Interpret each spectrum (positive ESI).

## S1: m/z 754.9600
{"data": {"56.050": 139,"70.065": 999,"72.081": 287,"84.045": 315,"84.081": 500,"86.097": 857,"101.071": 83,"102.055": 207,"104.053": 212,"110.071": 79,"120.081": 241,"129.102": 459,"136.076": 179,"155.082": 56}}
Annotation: Low-mass fragments fit 155.082 C7H11N2O2+, 136.076 C8H10NO+, 120.081 C8H10N+, 110.071 C5H8N3+, 102.055 C4H8NO2+, 101.071 C4H9N2O+, 86.097 C5H12N+, 84.081 C5H10N+, 84.045 C4H6NO+, 72.081 C4H10N+, 70.065 C4H8N+, 56.050 C3H6N+. Often a marker: 136.076 (tyrosine immonium), 120.081 (phenylalanine immonium), 86.097 (leucine or isoleucine immonium); isomers are possible. No confident formula. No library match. Retention time: 4.1 min.

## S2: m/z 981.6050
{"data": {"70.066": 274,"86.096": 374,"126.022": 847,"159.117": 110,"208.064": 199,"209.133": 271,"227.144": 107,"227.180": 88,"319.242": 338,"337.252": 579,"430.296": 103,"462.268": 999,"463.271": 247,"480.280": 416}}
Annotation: Low-mass fragments fit 159.117 C12H15+, 86.096 C5H12N+, 70.066 C4H8N+. Often a marker: 86.096 (leucine or isoleucine immonium), 70.066 (proline immonium); isomers are possible. No confident formula. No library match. Retention time: 4.1 min.

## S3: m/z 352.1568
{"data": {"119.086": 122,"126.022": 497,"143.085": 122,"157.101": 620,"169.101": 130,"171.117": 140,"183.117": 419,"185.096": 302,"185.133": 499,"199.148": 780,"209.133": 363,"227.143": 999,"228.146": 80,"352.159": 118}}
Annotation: Tentative composition C18H26NO4S+. Estimated probability 0.64. Retention time: 4.1 min.
Peaks:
  352.159: C18H26NO4S+ precursor
  227.143: C16H19O+
  209.133: C16H17+
  199.148: C15H19+
  185.133: C14H17+
  185.096: C13H13O+
  183.117: C14H15+
  171.117: C13H15+
  169.101: C13H13+
  157.101: C12H13+
  143.085: C11H11+
  126.022: C2H8NO3S+
  119.086: C9H11+

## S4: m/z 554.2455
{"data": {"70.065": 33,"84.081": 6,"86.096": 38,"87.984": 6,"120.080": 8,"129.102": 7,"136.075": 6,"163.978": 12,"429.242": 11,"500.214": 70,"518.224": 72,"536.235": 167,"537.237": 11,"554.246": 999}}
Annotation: Losses from the precursor: H2O to 536.235, 2 H2O to 518.224, 3 H2O to 500.214. Low-mass fragments fit 86.096 C5H12N+, 70.065 C4H8N+. Often a marker: 86.096 (leucine or isoleucine immonium), 70.065 (proline immonium); isomers are possible. No confident formula. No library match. Retention time: 4.1 min.

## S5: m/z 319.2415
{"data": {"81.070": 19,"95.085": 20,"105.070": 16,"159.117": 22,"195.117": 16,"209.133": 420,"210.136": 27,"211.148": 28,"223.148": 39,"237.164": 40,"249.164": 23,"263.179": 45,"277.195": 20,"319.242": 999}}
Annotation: Tentative composition C24H31+. This scan alone may not settle the call. Estimated probability 0.73. Retention time: 4.1 min.
Peaks:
  319.242: C24H31+ precursor
  277.195: C21H25+ (C3H6 lost)
  263.179: C20H23+ (C4H8 lost)
  249.164: C19H21+ (C5H10 lost)
  237.164: C18H21+ (C6H10 lost)
  223.148: C17H19+ (C7H12 lost)
  211.148: C16H19+
  209.133: C16H17+
  159.117: C12H15+
  95.085: C7H11+
  81.070: C6H9+

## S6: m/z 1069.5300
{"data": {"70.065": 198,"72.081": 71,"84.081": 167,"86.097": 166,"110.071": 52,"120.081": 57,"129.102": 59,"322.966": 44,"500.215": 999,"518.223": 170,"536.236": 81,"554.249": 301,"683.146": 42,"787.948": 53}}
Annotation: Low-mass fragments fit 120.081 C8H10N+, 110.071 C5H8N3+, 86.097 C5H12N+, 84.081 C5H10N+, 72.081 C4H10N+, 70.065 C4H8N+. Often a marker: 86.097 (leucine or isoleucine immonium), 84.081 (lysine or pipecolate immonium), 70.065 (proline immonium); isomers are possible. No confident formula. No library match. Retention time: 4.1 min.

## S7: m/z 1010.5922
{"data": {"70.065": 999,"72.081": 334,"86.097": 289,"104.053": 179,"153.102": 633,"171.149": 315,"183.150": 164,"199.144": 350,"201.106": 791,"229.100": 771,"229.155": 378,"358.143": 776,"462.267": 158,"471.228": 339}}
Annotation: Low-mass fragments fit 153.102 C8H13N2O+, 86.097 C5H12N+, 72.081 C4H10N+, 70.065 C4H8N+. Often a marker: 86.097 (leucine or isoleucine immonium), 70.065 (proline immonium); isomers are possible. No confident formula. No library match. Retention time: 4.1 min.

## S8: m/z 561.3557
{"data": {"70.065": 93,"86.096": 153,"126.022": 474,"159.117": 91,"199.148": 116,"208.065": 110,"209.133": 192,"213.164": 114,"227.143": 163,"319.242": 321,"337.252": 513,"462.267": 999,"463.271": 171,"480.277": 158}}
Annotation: Ion C28H53N2O7S+, likely [M+NH4]+ of C28H49NO7S; structure open. Estimated probability 0.74. Retention time: 4.2 min.
Peaks:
  480.277: C26H42NO5S+ (C2H11NO2 lost)
  462.267: C26H40NO4S+ (C2H13NO3 lost)
  337.252: C16H37N2O3S+
  319.242: C16H35N2O2S+
  227.143: C16H19O+
  213.164: C16H21+
  208.065: C7H14NO4S+
  199.148: C15H19+
  159.117: C12H15+
  126.022: C2H8NO3S+
  86.096: C5H12N+
  70.065: C4H8N+

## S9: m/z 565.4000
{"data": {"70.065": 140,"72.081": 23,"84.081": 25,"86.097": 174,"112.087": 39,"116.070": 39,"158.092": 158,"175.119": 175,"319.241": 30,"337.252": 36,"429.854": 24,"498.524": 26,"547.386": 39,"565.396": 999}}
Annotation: Low-mass fragments fit 158.092 C6H12N3O2+, 116.070 C5H10NO2+, 112.087 C5H10N3+, 86.097 C5H12N+, 84.081 C5H10N+, 72.081 C4H10N+, 70.065 C4H8N+. Often a marker: 86.097 (leucine or isoleucine immonium), 70.065 (proline immonium); isomers are possible. No confident formula. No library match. Retention time: 4.2 min.

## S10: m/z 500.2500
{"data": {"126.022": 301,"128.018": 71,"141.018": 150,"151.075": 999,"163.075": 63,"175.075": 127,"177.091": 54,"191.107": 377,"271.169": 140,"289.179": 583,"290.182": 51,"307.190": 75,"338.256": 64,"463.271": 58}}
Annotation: Ion C24H38NO10+, likely [M+NH4]+ of C24H34O10; structure open. Estimated probability 0.71. Retention time: 4.2 min.
Peaks:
  307.190: C18H27O4+
  289.179: C18H25O3+
  271.169: C18H23O2+
  191.107: C12H15O2+
  177.091: C11H13O2+
  175.075: C11H11O2+
  163.075: C10H11O2+
  151.075: C9H11O2+
  141.018: C6H5O4+

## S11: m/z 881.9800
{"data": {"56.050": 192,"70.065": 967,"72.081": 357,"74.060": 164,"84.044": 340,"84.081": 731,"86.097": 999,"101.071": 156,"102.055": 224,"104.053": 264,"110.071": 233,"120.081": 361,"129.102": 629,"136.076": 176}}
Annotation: Low-mass fragments fit 136.076 C8H10NO+, 120.081 C8H10N+, 110.071 C5H8N3+, 102.055 C4H8NO2+, 101.071 C4H9N2O+, 86.097 C5H12N+, 84.081 C5H10N+, 84.044 C4H6NO+, 74.060 C3H8NO+, 72.081 C4H10N+, 70.065 C4H8N+, 56.050 C3H6N+. Often a marker: 136.076 (tyrosine immonium), 120.081 (phenylalanine immonium), 110.071 (histidine immonium); isomers are possible. No confident formula. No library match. Retention time: 4.2 min.

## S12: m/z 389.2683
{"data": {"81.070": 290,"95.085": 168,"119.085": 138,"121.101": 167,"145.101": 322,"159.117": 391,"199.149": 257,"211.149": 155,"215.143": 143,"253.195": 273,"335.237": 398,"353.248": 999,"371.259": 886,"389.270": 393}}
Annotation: [M+H-2H2O]+ of C24H40O6; probably CC(CCC(=O)O)C1CCC2C3C(O)C(O)C4CC(O)CCC4(C)C3CC(O)C12C or a near isomer. Estimated probability 0.80. Retention time: 4.2 min.
Ranked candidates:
  11% 3beta,7alpha,12alpha-Trihydroxychol-5-en-24-oic Acid, CC(CCC(=O)O)C1CCC2C3C(O)C=C4CC(O)CCC4(C)C3CC(O)C12C as [M+H-H2O]+
  5% CC(CCC(=O)O)C1CCC2C3C(O)C(O)C4CC(O)CCC4(C)C3CC(O)C12C as [M+H-2H2O]+
  4% CC(CCC(=O)O)C1CCC2C3C(=O)C(O)C4CC(O)CCC4(C)C3CCC12C as [M+H-H2O]+
  80% not listed
Peaks:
  389.270: C24H37O4+ precursor
  371.259: C24H35O3+ (H2O lost)
  353.248: C24H33O2+ (2 H2O lost)
  335.237: C24H31O+ (3 H2O lost)
  253.195: C19H25+
  215.143: C15H19O+
  211.149: C16H19+
  199.149: C15H19+
  159.117: C12H15+
  145.101: C11H13+
  121.101: C9H13+
  119.085: C9H11+
  95.085: C7H11+
  81.070: C6H9+

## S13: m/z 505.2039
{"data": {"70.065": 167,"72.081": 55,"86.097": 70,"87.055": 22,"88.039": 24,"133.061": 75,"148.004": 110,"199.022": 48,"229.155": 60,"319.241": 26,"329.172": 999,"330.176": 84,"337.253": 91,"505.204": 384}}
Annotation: Losses from the precursor: C6H8O6 to 329.172. Low-mass fragments fit 86.097 C5H12N+, 72.081 C4H10N+, 70.065 C4H8N+. Often a marker: 70.065 (proline immonium); isomers are possible. No confident formula. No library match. Retention time: 4.2 min.

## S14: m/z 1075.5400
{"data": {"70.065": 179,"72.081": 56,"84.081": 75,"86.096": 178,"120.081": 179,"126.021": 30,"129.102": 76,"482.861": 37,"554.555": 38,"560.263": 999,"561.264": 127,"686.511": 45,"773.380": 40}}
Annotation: Low-mass fragments fit 120.081 C8H10N+, 86.096 C5H12N+, 84.081 C5H10N+, 72.081 C4H10N+, 70.065 C4H8N+. Often a marker: 120.081 (phenylalanine immonium), 86.096 (leucine or isoleucine immonium), 70.065 (proline immonium); isomers are possible. No confident formula. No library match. Retention time: 4.2 min.

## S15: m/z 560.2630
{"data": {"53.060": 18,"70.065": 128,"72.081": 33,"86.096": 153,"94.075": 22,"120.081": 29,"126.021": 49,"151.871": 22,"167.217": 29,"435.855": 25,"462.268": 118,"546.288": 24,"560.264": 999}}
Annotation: Low-mass fragments fit 120.081 C8H10N+, 86.096 C5H12N+, 72.081 C4H10N+, 70.065 C4H8N+. Often a marker: 120.081 (phenylalanine immonium), 86.096 (leucine or isoleucine immonium), 70.065 (proline immonium); isomers are possible. No confident formula. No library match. Retention time: 4.2 min.

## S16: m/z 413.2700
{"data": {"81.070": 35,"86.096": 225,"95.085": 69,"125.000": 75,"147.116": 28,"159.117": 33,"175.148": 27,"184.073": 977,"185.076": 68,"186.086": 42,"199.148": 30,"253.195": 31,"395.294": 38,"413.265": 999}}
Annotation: Low-mass fragments fit 95.085 C7H11+, 86.096 C5H12N+. No confident formula. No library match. Retention time: 4.2 min.

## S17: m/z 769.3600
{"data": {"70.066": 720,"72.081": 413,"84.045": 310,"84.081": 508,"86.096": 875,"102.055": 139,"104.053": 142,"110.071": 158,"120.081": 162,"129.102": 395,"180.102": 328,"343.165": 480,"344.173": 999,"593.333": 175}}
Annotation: Low-mass fragments fit 120.081 C8H10N+, 110.071 C5H8N3+, 102.055 C4H8NO2+, 86.096 C5H12N+, 84.081 C5H10N+, 84.045 C4H6NO+, 72.081 C4H10N+, 70.066 C4H8N+. Often a marker: 120.081 (phenylalanine immonium), 110.071 (histidine immonium), 86.096 (leucine or isoleucine immonium); isomers are possible. No confident formula. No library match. Retention time: 4.2 min.

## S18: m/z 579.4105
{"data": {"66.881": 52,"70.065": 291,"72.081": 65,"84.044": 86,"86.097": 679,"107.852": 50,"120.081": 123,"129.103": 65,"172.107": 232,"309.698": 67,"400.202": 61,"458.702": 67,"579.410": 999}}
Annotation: Tentative composition C31H55N4O6+. Estimated probability 0.70. Retention time: 4.2 min.
Peaks:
  579.410: C31H55N4O6+ precursor
  172.107: C7H14N3O2+
  120.081: C8H10N+
  86.097: C5H12N+
  84.044: C4H6NO+
  72.081: C4H10N+
  70.065: C4H8N+

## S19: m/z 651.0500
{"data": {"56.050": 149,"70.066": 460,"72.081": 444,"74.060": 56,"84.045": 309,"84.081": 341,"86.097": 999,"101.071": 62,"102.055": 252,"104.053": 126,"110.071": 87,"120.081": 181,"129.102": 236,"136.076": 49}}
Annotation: Low-mass fragments fit 120.081 C8H10N+, 110.071 C5H8N3+, 102.055 C4H8NO2+, 101.071 C4H9N2O+, 86.097 C5H12N+, 84.081 C5H10N+, 84.045 C4H6NO+, 74.060 C3H8NO+, 72.081 C4H10N+, 70.066 C4H8N+, 56.050 C3H6N+. Often a marker: 120.081 (phenylalanine immonium), 86.097 (leucine or isoleucine immonium), 84.081 (lysine or pipecolate immonium); isomers are possible. No confident formula. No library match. Retention time: 4.3 min.

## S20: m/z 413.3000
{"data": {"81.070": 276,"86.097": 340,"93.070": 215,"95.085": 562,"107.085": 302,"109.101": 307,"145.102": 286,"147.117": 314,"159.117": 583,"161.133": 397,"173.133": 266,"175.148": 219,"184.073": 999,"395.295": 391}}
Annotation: Low-mass fragments fit 173.133 C13H17+, 161.133 C12H17+, 159.117 C12H15+, 147.117 C11H15+, 145.102 C11H13+, 109.101 C8H13+, 107.085 C8H11+, 95.085 C7H11+, 93.070 C7H9+, 86.097 C5H12N+, 81.070 C6H9+. No confident formula. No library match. Retention time: 4.3 min.

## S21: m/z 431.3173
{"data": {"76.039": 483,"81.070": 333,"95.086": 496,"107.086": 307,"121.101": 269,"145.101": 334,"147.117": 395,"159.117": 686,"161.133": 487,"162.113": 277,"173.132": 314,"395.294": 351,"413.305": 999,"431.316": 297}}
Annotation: Composition C27H43O4+; not identified further. This scan alone may not settle the call. Estimated probability 0.93. Retention time: 4.3 min.
Peaks:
  431.316: C27H43O4+ precursor
  413.305: C27H41O3+ (H2O lost)
  395.294: C27H39O2+ (2 H2O lost)
  173.132: C13H17+
  161.133: C12H17+
  159.117: C12H15+
  147.117: C11H15+
  145.101: C11H13+
  121.101: C9H13+
  107.086: C8H11+
  95.086: C7H11+
  81.070: C6H9+

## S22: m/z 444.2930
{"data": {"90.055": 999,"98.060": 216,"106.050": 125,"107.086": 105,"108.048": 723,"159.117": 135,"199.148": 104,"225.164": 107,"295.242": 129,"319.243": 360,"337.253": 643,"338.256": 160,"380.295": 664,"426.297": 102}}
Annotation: Low-mass fragments fit 159.117 C12H15+, 107.086 C8H11+, 106.050 C3H8NO3+, 98.060 C5H8NO+, 90.055 C3H8NO2+. Formula candidates: C27H42NO2S+, score 0.23. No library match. Retention time: 4.3 min.

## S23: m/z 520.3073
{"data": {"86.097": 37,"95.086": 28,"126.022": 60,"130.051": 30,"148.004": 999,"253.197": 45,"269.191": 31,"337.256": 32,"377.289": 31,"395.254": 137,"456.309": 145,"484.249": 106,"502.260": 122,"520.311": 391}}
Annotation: Ion C27H47NNaO5S+, likely [M+Na]+ of C27H47NO5S; structure open. Estimated probability 0.78. Retention time: 4.3 min.
Ranked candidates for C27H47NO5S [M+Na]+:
  8% CC1CCC2(C)C(C1)CC(O)C1C2CCC2(C)C(C(C)CCC(=O)NCCS(=O)(=O)O)CCC12
  7% CC(CCC(=O)NCCS(=O)(=O)O)C1CCC2C1(C)CCC1C3(C)CCCCC3CC(O)C12C
  7% COC1CCC2(C)C(CCC3C2CCC2(C)C(C(C)CCC(=O)NCCS(=O)(=O)O)CCC32)C1 (in silico)
  4% CC(CCCC(=O)NCCS(=O)(=O)O)C1CCC2C3CCC4CC(O)CCC4(C)C3CCC12C (in silico)
  4% CC(CC(C)C1CCC2C3CCC4CC(O)CCC4(C)C3CCC12C)C(=O)NCCS(=O)(=O)O
  70% not listed
Peaks:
  520.311: C27H47NNaO5S+ precursor
  456.309: C26H43NNaO4+ (CH4OS lost)
  253.197: C14H30NaS+
  126.022: C2H8NO3S+

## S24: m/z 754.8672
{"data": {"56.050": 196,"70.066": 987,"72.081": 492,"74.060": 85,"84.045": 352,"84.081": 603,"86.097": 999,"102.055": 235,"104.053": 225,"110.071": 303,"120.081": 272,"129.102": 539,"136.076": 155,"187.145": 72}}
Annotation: Low-mass fragments fit 136.076 C8H10NO+, 120.081 C8H10N+, 110.071 C5H8N3+, 102.055 C4H8NO2+, 86.097 C5H12N+, 84.081 C5H10N+, 84.045 C4H6NO+, 74.060 C3H8NO+, 72.081 C4H10N+, 70.066 C4H8N+, 56.050 C3H6N+. Often a marker: 136.076 (tyrosine immonium), 120.081 (phenylalanine immonium), 110.071 (histidine immonium); isomers are possible. No confident formula. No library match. Retention time: 4.3 min.

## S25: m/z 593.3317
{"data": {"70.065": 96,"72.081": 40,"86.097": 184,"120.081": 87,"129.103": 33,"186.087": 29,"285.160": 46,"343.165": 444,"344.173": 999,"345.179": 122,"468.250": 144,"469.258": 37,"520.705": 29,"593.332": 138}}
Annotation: Ion C33H45N4O6+, likely [M+H]+ of C33H44N4O6; structure open. Likely class: Tetrapyrroles and derivatives. Estimated probability 0.74. Retention time: 4.3 min.
Ranked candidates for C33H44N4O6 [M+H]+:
  16% CCC1=C(C)C(Cc2[nH]c(C=C3N=C(CC4NC(=O)C(C)C4CC)C(C)=C3CCC(=O)O)c(CCC(=O)O)c2C)NC1=O (in silico)
  84% not listed
Peaks:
  593.332: C33H45N4O6+ precursor
  468.250: C26H34N3O5+
  344.173: C19H24N2O4+•
  343.165: C19H23N2O4+
  285.160: C17H21N2O2+
  120.081: C8H10N+
  86.097: C5H12N+
  72.081: C4H10N+
  70.065: C4H8N+

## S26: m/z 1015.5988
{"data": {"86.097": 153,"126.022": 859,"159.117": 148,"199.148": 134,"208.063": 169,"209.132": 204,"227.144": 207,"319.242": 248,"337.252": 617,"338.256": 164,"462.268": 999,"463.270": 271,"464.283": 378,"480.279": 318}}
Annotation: Low-mass fragments fit 159.117 C12H15+, 86.097 C5H12N+. Often a marker: 86.097 (leucine or isoleucine immonium); isomers are possible. No confident formula. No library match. Retention time: 4.3 min.

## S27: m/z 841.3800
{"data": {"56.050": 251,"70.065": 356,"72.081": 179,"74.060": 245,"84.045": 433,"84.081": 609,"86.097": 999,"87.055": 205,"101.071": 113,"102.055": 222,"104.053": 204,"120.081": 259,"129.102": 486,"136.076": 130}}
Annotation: Low-mass fragments fit 136.076 C8H10NO+, 120.081 C8H10N+, 102.055 C4H8NO2+, 101.071 C4H9N2O+, 87.055 C3H7N2O+, 86.097 C5H12N+, 84.081 C5H10N+, 84.045 C4H6NO+, 74.060 C3H8NO+, 72.081 C4H10N+, 70.065 C4H8N+, 56.050 C3H6N+. Often a marker: 120.081 (phenylalanine immonium), 86.097 (leucine or isoleucine immonium), 84.081 (lysine or pipecolate immonium); isomers are possible. No confident formula. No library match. Retention time: 4.3 min.

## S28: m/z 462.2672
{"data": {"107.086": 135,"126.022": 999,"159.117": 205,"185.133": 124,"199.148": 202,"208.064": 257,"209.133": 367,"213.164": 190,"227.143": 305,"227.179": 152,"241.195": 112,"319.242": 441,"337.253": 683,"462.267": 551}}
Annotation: Tentative composition C26H40NO4S+. Estimated probability 0.64. Retention time: 4.3 min.
Peaks:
  462.267: C26H40NO4S+ precursor
  337.253: C24H33O+
  319.242: C24H31+
  241.195: C18H25+
  227.179: C17H23+
  227.143: C16H19O+
  213.164: C16H21+
  209.133: C16H17+
  208.064: C7H14NO4S+
  199.148: C15H19+
  185.133: C14H17+
  159.117: C12H15+
  126.022: C2H8NO3S+
  107.086: C8H11+

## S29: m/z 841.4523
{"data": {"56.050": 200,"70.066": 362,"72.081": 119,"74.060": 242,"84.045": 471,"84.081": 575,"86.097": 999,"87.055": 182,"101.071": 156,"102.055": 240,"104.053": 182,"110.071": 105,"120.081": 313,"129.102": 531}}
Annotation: Low-mass fragments fit 120.081 C8H10N+, 110.071 C5H8N3+, 102.055 C4H8NO2+, 101.071 C4H9N2O+, 87.055 C3H7N2O+, 86.097 C5H12N+, 84.081 C5H10N+, 84.045 C4H6NO+, 74.060 C3H8NO+, 72.081 C4H10N+, 70.066 C4H8N+, 56.050 C3H6N+. Often a marker: 120.081 (phenylalanine immonium), 86.097 (leucine or isoleucine immonium), 84.081 (lysine or pipecolate immonium); isomers are possible. No confident formula. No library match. Retention time: 4.3 min.

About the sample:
Organism: Mus musculus
Instrument: Q Exactive
Method: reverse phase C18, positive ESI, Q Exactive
Extract: methanol-water (1:1)
Material: duodenum
Project: ABX 3D Mouse Plates 1-16
